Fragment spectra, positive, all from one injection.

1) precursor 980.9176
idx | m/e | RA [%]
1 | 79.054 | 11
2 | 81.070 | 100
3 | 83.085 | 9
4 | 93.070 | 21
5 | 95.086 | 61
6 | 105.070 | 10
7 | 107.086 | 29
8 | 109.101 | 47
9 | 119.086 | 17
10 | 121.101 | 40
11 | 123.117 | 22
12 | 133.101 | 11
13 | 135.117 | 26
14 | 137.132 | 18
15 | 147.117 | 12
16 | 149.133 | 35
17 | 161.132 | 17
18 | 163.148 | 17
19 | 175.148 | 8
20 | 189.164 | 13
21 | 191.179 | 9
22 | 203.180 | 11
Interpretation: Small ions: 163.148 C12H19+, 161.132 C12H17+, 149.133 C11H17+, 147.117 C11H15+, 137.132 C10H17+, 135.117 C10H15+, 133.101 C10H13+, 123.117 C9H15+, 121.101 C9H13+, 119.086 C9H11+, 109.101 C8H13+, 107.086 C8H11+, 105.070 C8H9+, 95.086 C7H11+, 93.070 C7H9+, 83.085 C6H11+, 81.070 C6H9+, 79.054 C6H7+. No confident formula. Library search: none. tR 12.0 min. Energy setting: 30.

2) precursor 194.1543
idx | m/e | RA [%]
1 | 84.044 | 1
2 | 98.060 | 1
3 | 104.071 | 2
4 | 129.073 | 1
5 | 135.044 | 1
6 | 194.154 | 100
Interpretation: Composition C12H20NO+; not identified further. A better scan would help confirm this. tR 12.0 min. Energy setting: 30.

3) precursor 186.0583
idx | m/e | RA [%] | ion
1 | 93.057 | 1 | C6H7N+•
2 | 106.065 | 6 | C7H8N+
3 | 168.048 | 2 | C8H10NOS+
4 | 186.058 | 100 | precursor
Interpretation: Tentative composition C8H12NO2S+. This spectrum alone may not be enough to confirm it. tR 12.0 min. Energy setting: 30.

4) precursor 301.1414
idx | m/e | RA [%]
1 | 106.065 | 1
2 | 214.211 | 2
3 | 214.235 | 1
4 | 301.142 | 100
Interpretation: Tentative composition C16H22NaO4+. A better scan would help confirm this. tR 12.0 min. Energy setting: 30.

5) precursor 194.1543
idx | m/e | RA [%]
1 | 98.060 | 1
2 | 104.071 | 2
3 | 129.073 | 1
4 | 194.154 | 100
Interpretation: Composition C12H20NO+; not identified further. A better scan would help confirm this. tR 12.0 min. Energy setting: 30.

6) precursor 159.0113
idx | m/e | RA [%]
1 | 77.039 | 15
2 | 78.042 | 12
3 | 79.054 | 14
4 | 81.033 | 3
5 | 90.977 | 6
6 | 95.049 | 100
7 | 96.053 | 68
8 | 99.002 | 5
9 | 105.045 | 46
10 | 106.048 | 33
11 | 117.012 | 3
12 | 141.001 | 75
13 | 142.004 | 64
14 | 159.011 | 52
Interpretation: Benzenesulfonic acid, O=S(=O)(O)c1ccccc1; C6H6O3S, [M+H]+. No standard was run. tR 12.0 min. Energy setting: 30.

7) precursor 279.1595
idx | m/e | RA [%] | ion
1 | 149.023 | 100 | C8H5O3+
Interpretation: [M+H]+ of C16H22O4; a weak lead is Dibutyl phthalate, CCCCOC(=O)c1ccccc1C(=O)OCCCC or something close to it. Likely class: Benzene and substituted derivatives. tR 12.0 min. Energy setting: 30.
Candidates for C16H22O4 [M+H]+, with the chance of each: Dibutyl phthalate, CCCCOC(=O)c1ccccc1C(=O)OCCCC (44%) | Diisobutyl phthalate, CC(C)COC(=O)c1ccccc1C(=O)OCC(C)C (6%) | Octyl hydrogen phthalate, CCCCCCCCOC(=O)c1ccccc1C(=O)O (5%) | not listed (45%)

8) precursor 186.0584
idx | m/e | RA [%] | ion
1 | 93.058 | 1 | C6H7N+•
2 | 106.065 | 6 | C7H8N+
3 | 168.048 | 2 | C8H10NOS+
4 | 186.058 | 100 | precursor
Interpretation: Tentative composition C8H12NO2S+. This spectrum alone may not be enough to confirm it. tR 12.0 min. Energy setting: 30.

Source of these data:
Source: Arabidopsis thaliana
Acquired on: Thermo Q Exactive HF hybrid Orbitrap
Material: plant tissue
Method: lipidomics, CSH C18, positive mode
Study: Arabidopsis Nit1 knockout metabolomics
